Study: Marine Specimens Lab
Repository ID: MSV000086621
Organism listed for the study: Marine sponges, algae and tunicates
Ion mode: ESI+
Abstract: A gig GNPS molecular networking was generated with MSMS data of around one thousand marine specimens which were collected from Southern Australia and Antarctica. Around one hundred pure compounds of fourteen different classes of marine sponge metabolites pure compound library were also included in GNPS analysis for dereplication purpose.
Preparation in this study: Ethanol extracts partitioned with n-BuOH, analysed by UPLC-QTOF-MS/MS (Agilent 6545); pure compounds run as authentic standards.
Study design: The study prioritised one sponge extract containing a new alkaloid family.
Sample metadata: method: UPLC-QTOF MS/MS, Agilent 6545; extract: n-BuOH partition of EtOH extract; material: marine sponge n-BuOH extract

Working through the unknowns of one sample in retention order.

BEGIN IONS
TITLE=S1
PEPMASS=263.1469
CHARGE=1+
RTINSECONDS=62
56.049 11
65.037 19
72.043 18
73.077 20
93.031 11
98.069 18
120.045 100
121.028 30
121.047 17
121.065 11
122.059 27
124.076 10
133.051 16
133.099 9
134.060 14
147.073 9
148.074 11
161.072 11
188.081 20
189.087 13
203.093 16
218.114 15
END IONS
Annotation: Fragments with one fitting formula: 73.077 C3H9N2+, 72.043 C3H6NO+, 56.049 C3H6N+. Formula: undetermined. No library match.

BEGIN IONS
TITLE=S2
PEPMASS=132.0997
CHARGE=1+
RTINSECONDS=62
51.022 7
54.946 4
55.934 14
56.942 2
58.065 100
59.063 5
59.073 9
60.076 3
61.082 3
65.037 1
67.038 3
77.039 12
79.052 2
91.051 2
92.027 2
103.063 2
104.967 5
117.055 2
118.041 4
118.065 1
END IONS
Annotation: Fragments with one fitting formula: 58.065 C3H8N+. Formula: undetermined. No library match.

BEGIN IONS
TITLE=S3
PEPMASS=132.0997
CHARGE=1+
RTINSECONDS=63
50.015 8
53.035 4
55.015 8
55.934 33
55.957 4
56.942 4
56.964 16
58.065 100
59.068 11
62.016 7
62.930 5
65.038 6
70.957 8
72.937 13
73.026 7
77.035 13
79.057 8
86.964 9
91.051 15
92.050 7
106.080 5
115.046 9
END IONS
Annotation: C6H14NO2+; most likely C6H13NO2 as [M+H]+. No structure assigned.
Assigned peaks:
- 58.065 = C3H8N+ (C3H6O2 lost)
- 65.038 = C5H5+ (CH9NO2 lost)

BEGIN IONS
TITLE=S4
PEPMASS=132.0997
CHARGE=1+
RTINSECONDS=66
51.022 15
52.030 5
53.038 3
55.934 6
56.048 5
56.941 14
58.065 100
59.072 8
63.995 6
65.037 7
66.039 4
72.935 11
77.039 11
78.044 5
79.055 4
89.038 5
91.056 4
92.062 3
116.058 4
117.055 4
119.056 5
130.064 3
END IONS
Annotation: Fragments with one fitting formula: 58.065 C3H8N+, 56.048 C3H6N+. Formula: undetermined. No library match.

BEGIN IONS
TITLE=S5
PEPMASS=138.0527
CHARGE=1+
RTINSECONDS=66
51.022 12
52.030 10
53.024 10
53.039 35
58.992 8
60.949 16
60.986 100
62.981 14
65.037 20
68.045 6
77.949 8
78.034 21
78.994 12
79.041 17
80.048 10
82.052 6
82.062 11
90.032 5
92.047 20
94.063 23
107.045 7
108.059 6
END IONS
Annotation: Tentative composition C5H9NNaO2+. Another ion of the same compound would help confirm this.
Assigned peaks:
- 53.039 = C4H5+ (CH4NNaO2 lost)
- 78.034 = C5H4N+ (H5NaO2 lost)
- 80.048 = C3H7NNa+ (C2H2O2 lost)
- 82.062 = C3H9NNa+ (C2O2 lost)
- 90.032 = C4H5NNa+ (CH4O2 lost)
- 92.047 = C4H7NNa+ (CH2O2 lost)
- 94.063 = C4H9NNa+ (CO2 lost)

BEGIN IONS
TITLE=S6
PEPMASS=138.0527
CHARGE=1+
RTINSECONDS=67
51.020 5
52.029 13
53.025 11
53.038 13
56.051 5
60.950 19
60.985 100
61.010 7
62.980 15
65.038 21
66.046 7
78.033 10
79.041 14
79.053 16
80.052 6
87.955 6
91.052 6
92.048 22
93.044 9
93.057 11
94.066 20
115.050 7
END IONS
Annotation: Neutral losses: CH2O2 to 92.048. Fragments with one fitting formula: 56.051 C3H6N+. Formula: undetermined. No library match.

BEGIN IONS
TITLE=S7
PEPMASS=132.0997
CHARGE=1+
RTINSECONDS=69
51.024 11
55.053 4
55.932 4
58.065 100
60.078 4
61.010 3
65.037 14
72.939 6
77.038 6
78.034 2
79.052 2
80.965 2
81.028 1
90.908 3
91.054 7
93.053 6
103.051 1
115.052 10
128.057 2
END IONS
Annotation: Fragments with one fitting formula: 58.065 C3H8N+. Formula: undetermined. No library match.

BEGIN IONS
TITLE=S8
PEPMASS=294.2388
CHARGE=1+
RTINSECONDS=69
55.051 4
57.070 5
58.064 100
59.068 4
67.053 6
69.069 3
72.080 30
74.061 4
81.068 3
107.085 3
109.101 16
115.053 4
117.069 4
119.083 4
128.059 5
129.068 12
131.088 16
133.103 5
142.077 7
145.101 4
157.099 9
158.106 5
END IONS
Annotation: Fragments with one fitting formula: 72.080 C4H10N+, 58.064 C3H8N+, 57.070 C4H9+. Formula: undetermined. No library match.

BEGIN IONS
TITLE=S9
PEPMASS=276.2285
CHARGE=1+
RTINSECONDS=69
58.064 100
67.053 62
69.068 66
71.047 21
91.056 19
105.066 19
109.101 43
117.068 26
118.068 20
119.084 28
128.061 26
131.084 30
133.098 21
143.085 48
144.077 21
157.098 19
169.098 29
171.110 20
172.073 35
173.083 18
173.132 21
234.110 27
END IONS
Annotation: Fragments with one fitting formula: 58.064 C3H8N+. Formula: undetermined. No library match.

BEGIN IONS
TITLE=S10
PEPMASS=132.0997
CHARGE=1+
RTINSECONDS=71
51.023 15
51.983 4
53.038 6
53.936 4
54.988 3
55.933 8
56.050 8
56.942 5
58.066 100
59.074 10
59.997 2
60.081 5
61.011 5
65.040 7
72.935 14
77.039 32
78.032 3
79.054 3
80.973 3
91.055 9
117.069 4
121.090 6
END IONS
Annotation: Fragments with one fitting formula: 58.066 C3H8N+, 56.050 C3H6N+. Formula: undetermined. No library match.

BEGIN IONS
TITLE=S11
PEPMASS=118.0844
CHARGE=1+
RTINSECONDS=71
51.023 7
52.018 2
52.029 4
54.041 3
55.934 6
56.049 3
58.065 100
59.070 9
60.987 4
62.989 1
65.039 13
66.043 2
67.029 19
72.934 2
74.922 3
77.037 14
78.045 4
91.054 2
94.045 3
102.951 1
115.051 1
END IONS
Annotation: Formula: undetermined. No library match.

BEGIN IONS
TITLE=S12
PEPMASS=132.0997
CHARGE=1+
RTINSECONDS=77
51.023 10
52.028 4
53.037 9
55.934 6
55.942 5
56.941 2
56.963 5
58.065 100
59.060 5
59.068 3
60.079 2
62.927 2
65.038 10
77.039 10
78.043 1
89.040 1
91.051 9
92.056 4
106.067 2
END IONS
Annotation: Fragments with one fitting formula: 58.065 C3H8N+. Formula: undetermined. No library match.

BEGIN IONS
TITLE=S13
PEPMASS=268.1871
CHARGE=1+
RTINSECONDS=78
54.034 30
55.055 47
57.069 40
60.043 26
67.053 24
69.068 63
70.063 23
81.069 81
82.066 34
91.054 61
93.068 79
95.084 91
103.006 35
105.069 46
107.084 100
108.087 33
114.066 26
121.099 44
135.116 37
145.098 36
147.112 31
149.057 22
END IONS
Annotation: Tentative composition C15H26NO3+. Another ion of the same compound would help confirm this. Some main peaks are unassigned, so the spectrum may be mixed.

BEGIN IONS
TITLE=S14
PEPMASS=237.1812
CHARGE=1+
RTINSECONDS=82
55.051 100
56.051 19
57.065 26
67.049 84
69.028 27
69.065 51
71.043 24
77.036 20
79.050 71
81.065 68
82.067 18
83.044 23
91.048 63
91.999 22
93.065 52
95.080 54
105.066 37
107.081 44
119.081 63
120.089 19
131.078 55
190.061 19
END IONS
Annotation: Formula: undetermined. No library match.

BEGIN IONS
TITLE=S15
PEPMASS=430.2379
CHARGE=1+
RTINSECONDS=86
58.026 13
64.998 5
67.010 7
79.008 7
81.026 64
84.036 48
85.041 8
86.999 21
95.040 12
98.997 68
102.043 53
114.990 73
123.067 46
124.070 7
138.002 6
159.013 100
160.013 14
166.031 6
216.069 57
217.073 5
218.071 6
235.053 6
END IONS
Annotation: The ion is C21H36NO8+. This scan alone may not settle the call. Some main peaks are unassigned, so the spectrum may be mixed.

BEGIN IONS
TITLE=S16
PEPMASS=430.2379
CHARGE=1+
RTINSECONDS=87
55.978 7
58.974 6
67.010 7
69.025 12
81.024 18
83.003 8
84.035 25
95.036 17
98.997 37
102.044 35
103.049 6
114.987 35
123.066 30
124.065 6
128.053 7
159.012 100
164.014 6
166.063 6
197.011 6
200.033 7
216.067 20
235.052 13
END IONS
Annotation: The ion is C21H36NO8+. This scan alone may not settle the call. Some main peaks are unassigned, so the spectrum may be mixed.

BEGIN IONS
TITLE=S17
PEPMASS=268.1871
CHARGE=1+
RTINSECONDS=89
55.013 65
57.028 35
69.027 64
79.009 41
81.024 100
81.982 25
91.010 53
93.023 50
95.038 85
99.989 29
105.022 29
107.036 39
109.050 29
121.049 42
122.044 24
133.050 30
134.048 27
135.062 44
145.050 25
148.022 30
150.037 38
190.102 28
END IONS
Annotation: Formula: undetermined. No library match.

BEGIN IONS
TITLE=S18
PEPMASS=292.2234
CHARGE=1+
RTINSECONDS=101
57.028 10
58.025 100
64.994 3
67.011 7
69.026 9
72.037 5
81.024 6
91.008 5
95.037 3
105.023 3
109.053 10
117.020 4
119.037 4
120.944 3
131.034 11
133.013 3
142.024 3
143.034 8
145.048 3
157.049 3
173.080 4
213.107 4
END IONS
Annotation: Tentative composition C16H31NNaO2+. Another ion of the same compound would help confirm this. Some main peaks are unassigned, so the spectrum may be mixed.

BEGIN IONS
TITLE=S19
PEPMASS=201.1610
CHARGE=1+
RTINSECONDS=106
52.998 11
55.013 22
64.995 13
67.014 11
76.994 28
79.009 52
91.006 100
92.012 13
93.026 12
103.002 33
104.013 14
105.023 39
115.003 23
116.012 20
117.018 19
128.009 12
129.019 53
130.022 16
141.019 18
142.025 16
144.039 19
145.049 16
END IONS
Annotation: Formula: undetermined. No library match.

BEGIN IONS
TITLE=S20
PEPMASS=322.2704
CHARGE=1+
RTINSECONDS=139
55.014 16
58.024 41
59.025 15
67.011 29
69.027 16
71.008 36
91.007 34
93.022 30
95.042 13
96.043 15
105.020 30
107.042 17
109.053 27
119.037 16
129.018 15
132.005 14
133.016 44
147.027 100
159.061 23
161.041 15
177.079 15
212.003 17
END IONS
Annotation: Tentative composition C20H36NO2+. This scan alone may not settle the call. Some main peaks are unassigned, so the spectrum may be mixed.

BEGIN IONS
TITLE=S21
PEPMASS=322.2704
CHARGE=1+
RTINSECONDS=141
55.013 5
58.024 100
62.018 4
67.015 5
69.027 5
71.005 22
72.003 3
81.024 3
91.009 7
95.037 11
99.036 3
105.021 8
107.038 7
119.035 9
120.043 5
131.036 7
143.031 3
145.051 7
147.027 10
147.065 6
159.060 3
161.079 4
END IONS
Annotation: Tentative composition C20H36NO2+. This scan alone may not settle the call. Some main peaks are unassigned, so the spectrum may be mixed.

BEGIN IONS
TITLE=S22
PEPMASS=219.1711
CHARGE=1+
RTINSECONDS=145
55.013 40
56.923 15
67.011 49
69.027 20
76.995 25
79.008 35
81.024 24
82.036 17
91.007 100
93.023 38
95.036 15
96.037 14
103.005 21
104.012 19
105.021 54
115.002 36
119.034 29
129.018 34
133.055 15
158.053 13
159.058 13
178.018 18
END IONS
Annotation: Formula: undetermined. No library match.
